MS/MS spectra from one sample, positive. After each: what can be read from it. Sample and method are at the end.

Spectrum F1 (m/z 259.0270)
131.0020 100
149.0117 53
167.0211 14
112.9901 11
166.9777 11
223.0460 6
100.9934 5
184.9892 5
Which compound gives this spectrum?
Reads as metal adduct ion. Estimated probability 0.82. Retention 5.4 min.

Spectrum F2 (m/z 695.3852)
261.2213 100 C18H29O+
353.2673 44
243.2117 27 C18H27+
262.2258 21
354.2686 15
177.1643 10 C13H21+
163.1469 10
135.1176 10 C10H15+
147.1173 9 C11H15+
335.2570 9
149.1310 8
159.1168 7 C12H15+
279.2330 7 C18H31O2+
81.0692 6 C6H9+
145.1030 6
187.1489 6 C14H19+
123.1165 6 C9H15+
95.0852 6 C7H11+
93.0690 5 C7H9+
201.1622 5
244.2141 4
109.1025 4
What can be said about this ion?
Ion formula probably C33H59O15+. Estimated probability 0.55. Retention 5.6 min.

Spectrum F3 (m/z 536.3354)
184.0732 100 C5H15NO4P+
104.1071 30 C5H14NO+
536.3352 21 precursor
518.3244 5 C26H49NO7P+ (H2O lost)
125.0005 5 C2H6O4P+
185.0769 5
86.0965 5 C5H12N+
What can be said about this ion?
Tentatively the lipid LPC 18:2;O (C26H50NO8P, [M+H]+). Estimated probability 0.95. Retention 5.7 min.

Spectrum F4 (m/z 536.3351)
184.0737 100 C5H15NO4P+
518.3231 20 C26H49NO7P+ (H2O lost)
104.1071 18 C5H14NO+
185.0766 7
519.3286 6
124.9994 5 C2H6O4P+
500.3144 4 C26H47NO6P+ (2 H2O lost)
Which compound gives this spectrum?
C26H51NO8P+; most likely C26H50NO8P as [M+H]+. No structure assigned. Estimated probability 0.80. Retention 5.9 min.

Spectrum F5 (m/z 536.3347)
184.0737 100 C5H15NO4P+
104.1074 27 C5H14NO+
518.3253 17 C26H49NO7P+ (H2O lost)
519.3286 6
185.0762 6
124.9995 5 C2H6O4P+
86.0965 5 C5H12N+
Annotation?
C26H51NO8P+; most likely C26H50NO8P as [M+H]+. No structure assigned. Class: Glycerophospholipids. Estimated probability 0.80. Retention 5.9 min.

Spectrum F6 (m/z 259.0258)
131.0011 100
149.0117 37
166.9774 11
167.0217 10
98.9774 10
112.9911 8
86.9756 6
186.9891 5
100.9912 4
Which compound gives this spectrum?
Reads as metal adduct ion. Estimated probability 0.82. Retention 6.2 min.

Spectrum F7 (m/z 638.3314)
335.2602 100 C24H33N+•
336.2599 36
220.0361 11 C11H8O5+•
95.0859 10 C7H11+
121.1019 7 C9H13+
141.0188 7 C6H5O4+
188.0911 7 C8H14NO4+
337.2694 6
471.1597 5
Annotation?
C29H53NO12P+; most likely C29H52NO12P as [M+H]+. No structure assigned. Estimated probability 0.88. Retention 6.3 min.

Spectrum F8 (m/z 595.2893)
335.2581 100 C21H35O3+
336.2617 27
155.0108 12 C3H8O5P+
261.2213 12 C18H29O+
173.0219 7 C3H10O6P+
335.0769 6
95.0859 6 C7H11+
261.0384 6
121.1011 6 C9H13+
135.1168 5 C10H15+
98.9844 5 H4O4P+
317.2480 4 C21H33O2+
Best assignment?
Probably LPI 18:3, C27H47O12P, as [M+H]+. Estimated probability 0.78. Retention 6.3 min.

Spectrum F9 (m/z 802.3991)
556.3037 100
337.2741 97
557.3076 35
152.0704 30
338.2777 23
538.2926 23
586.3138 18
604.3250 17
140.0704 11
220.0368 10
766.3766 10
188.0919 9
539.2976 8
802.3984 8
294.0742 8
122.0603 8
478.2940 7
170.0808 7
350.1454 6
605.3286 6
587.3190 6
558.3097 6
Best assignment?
Small ions: 152.0704 C8H10NO2+, 140.0704 C7H10NO2+, 122.0603 C7H8NO+. Retention 6.5 min.

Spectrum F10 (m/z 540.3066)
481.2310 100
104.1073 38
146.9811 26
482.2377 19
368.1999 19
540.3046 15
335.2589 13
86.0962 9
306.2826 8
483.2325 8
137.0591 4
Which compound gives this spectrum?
The ion is C26H48NNaO7P+. Retention 6.6 min.

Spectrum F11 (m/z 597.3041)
337.2738 100 C21H37O3+
338.2769 25
155.0105 17 C3H8O5P+
263.2370 9 C18H31O+
98.9841 6 H4O4P+
173.0207 5 C3H10O6P+
261.0365 4 C6H14O9P+
Which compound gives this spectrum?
Tentatively the lipid LPI 18:2 (C27H49O12P, [M+H]+). Estimated probability 0.67. Retention 6.6 min.

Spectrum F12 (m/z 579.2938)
155.0106 100 C3H8O5P+
337.2745 38 C21H37O3+
263.2375 24 C18H31O+
98.9840 19 H4O4P+
109.1016 8 C8H13+
95.0855 8 C7H11+
161.1324 7 C12H17+
317.0652 7 C16H13O7+
147.1167 6 C11H15+
338.2747 6
81.0693 6 C6H9+
135.1150 5
245.2283 5
246.2320 5
123.1176 5 C9H15+
107.0842 5
175.1460 5
460.2106 5
133.0991 4
156.0141 4
163.1483 4 C12H19+
Identity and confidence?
Ion formula probably C27H48O11P+. Estimated probability 0.80. Retention 6.7 min.

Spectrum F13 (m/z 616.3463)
313.2736 100 C19H37O3+
184.0742 58 C5H15NO4P+
540.0050 32
314.2762 22
188.0912 14 C8H14NO4+
321.0489 14
220.0357 14
477.9897 12
475.9922 10
558.0130 9
283.0190 9
455.9919 9
393.9754 8
520.3409 8 C26H51NO7P+ (CH4O5 lost)
337.2755 8
293.0542 8
413.9812 7
415.9724 6
437.0959 5
351.9637 5
455.1108 5
275.0455 5
Identity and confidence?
C27H55NO12P+; most likely C27H54NO12P as [M+H]+. No structure assigned. Estimated probability 0.90. Retention 6.7 min.
Possible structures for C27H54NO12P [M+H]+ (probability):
CCCCCCCCCCCCCCCC(=O)OCC(O)COP(=O)(O)OCCNCC1(O)OCC(O)C(O)C1O 20%
CCCCCCCCCCCCCCCC(=O)OC(CO)COP(=O)(O)OCCNCC1(O)OCC(O)C(O)C1O 13%
none of these 67%

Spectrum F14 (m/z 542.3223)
146.9820 100 C2H5NaO4P+
337.2741 70 C21H37O3+
483.2486 66 C23H41NaO7P+ (C3H9N lost)
542.3223 24 precursor
484.2528 18
338.2774 17
86.0968 8 C5H12N+
359.2567 7 C21H36NaO3+ (C5H14NO4P lost)
Annotation?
C26H50NNaO7P+; most likely C26H50NO7P as [M+Na]+. No structure assigned. Class: Glycerophospholipids. Estimated probability 1.00. Retention 6.8 min.

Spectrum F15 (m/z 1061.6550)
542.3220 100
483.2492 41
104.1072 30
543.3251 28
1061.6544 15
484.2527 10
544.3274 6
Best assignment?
Ion formula probably C52H100N2NaO14P2+. Some main peaks are unassigned, so the spectrum may be mixed. Retention 6.9 min.

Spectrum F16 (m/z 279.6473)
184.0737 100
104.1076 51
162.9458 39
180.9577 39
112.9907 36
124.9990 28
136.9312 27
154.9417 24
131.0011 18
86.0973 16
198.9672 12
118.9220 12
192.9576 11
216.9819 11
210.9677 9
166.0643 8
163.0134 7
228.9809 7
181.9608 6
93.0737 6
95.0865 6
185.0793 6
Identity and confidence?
Reads as inorganic or metal-containing ion. This scan alone may not settle the call. Estimated probability 0.75. Retention 6.9 min.

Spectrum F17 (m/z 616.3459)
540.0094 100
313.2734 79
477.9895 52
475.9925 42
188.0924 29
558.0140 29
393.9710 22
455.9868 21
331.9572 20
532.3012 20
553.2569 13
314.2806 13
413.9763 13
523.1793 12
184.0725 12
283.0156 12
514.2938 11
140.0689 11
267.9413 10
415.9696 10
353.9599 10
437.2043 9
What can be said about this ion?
C27H55NO12P+; most likely C27H54NO12P as [M+H]+. No structure assigned. Some main peaks are unassigned, so the spectrum may be mixed. Retention 6.9 min.

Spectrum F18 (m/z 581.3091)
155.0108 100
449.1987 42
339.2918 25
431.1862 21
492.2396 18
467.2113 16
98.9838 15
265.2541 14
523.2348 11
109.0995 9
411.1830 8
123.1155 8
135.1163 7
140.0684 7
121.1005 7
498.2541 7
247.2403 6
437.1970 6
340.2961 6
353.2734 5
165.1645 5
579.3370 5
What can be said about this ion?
The ion is C27H50O11P+. This scan alone may not settle the call. Retention 7.0 min.

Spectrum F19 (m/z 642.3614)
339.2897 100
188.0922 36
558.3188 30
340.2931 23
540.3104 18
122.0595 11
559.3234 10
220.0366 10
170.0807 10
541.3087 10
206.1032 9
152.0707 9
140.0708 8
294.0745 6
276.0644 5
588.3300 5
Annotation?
Small ions: 152.0707 C8H10NO2+, 140.0708 C7H10NO2+. Retention 7.0 min.

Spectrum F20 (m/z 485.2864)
313.2744 100 C19H37O3+ (C3H9O6P lost)
314.2779 22
155.0090 14
184.0729 7
173.0205 7 C3H10O6P+
483.2858 5
257.2486 5 C16H33O2+
98.9816 5
95.0842 5
Identity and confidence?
Probably LPG 16:0, C22H45O9P, as [M+H]+. Estimated probability 0.78. Retention 7.3 min.

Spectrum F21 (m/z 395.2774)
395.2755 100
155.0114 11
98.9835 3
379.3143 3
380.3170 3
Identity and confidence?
Ion formula probably C21H40NaO5+. Another ion of the same compound would help confirm this. Retention 7.4 min.

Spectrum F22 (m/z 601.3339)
341.3048 100 C21H41O3+
342.3083 26
155.0100 16 C3H8O5P+
261.0359 4
Annotation?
Probably LPI 18:0, C27H53O12P, as [M+H]+. Estimated probability 0.78. Retention 7.4 min.

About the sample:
Source given for the study: food metagenome
MS platform: maXis
Preparation in this study: Ethanol extraction of food and beverage samples; C18 reversed-phase UHPLC; Bruker maXis Impact Q-TOF; positive polarity LC-MS/MS with ramped collision energies.
Method: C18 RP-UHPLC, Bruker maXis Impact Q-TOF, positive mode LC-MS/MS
Material: food and beverage
Extract: ethanol
Data set: Global Foodomics dataset 3500
